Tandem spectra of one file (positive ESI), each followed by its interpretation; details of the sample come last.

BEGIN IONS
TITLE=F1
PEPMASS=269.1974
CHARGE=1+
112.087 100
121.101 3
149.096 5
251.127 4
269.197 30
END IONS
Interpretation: Formula candidates: C13H25N4O2+ 0.24. Low-mass fragments fit 112.087 C5H10N3+. RT 2.5 min.

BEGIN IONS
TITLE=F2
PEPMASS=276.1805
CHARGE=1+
104.071 100 C4H10NO2+
109.101 7 C8H13+
154.123 17 C9H16NO+
172.134 6 C9H18NO2+
223.097 4
223.132 3
241.106 4
241.144 3
258.099 4
276.181 64 C13H26NO5+ precursor
END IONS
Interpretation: Best ion formula, uncertain: C13H26NO5+. (p = 0.80). RT 2.5 min.

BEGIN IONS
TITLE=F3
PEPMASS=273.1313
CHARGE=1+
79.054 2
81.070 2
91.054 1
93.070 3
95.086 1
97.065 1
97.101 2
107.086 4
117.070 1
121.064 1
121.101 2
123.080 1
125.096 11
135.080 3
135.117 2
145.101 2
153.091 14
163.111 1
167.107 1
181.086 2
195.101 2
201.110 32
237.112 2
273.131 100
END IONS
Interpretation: Formula candidates: C11H22NaO6+ 0.10. Low-mass fragments fit 107.086 C8H11+, 97.101 C7H13+, 93.070 C7H9+, 81.070 C6H9+, 79.054 C6H7+. RT 2.5 min.

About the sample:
Species named by the depositors: Homo sapiens
Instrument: Q Exactive
Preparation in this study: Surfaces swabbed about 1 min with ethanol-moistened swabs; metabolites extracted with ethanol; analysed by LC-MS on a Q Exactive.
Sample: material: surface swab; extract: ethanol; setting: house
Data set: Homechem LCMS data
Tags: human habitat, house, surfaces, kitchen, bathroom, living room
